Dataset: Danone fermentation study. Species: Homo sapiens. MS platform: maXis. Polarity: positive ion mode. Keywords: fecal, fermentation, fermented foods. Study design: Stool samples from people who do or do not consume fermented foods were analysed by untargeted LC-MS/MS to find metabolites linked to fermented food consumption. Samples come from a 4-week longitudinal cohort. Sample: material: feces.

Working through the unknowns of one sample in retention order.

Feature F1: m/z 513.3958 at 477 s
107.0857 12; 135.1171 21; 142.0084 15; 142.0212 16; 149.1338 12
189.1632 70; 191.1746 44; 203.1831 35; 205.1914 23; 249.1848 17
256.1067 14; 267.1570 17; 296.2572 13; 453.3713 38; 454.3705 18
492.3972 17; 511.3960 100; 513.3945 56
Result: The ion is C33H53O4+. A better scan would help confirm this. Much of the strong signal is not assigned to this ion.

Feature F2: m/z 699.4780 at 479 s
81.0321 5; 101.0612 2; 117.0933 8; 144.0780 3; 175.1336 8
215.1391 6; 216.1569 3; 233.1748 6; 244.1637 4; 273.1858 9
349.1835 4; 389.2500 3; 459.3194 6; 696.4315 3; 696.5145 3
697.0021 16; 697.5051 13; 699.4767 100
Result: Best ion formula, uncertain: C40H68NaO8+. Another ion of the same compound would help confirm this.

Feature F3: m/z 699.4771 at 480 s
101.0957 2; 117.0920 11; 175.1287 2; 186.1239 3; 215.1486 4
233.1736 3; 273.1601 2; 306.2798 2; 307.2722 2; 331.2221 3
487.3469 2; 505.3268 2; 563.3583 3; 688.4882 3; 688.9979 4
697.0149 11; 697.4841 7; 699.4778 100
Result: Best ion formula, uncertain: C40H68NaO8+. Another ion of the same compound would help confirm this.

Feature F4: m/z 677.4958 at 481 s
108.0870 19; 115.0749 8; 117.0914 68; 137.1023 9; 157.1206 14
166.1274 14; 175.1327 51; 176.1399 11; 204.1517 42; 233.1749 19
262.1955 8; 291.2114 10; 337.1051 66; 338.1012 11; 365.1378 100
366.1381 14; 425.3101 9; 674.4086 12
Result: Best ion formula, uncertain: C40H69O8+. A better scan would help confirm this.

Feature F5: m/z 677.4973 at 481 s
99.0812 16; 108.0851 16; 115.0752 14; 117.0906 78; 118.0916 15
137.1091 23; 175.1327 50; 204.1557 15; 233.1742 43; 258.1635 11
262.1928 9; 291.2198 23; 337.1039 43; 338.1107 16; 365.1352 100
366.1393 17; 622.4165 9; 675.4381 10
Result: Best ion formula, uncertain: C40H69O8+. A better scan would help confirm this.

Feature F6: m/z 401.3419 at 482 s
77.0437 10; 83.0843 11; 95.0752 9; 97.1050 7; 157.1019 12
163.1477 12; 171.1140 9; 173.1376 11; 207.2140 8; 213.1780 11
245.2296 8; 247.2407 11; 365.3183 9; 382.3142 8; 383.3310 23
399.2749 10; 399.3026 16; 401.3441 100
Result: Mass differences fit H2O to 383.3310. By mass alone: 163.1477 C12H19+.

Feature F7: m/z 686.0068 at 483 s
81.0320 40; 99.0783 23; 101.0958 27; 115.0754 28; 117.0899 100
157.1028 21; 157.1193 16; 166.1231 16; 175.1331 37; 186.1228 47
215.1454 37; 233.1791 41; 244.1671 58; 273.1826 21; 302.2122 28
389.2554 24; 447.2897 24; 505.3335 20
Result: By mass alone: 166.1231 C10H16NO+, 115.0754 C6H11O2+.

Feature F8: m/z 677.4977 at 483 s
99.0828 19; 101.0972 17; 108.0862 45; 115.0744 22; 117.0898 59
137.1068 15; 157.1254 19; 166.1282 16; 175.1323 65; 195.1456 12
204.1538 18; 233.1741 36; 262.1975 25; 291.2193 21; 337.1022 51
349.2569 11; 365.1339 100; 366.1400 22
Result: Best ion formula, uncertain: C40H69O8+. A better scan would help confirm this.
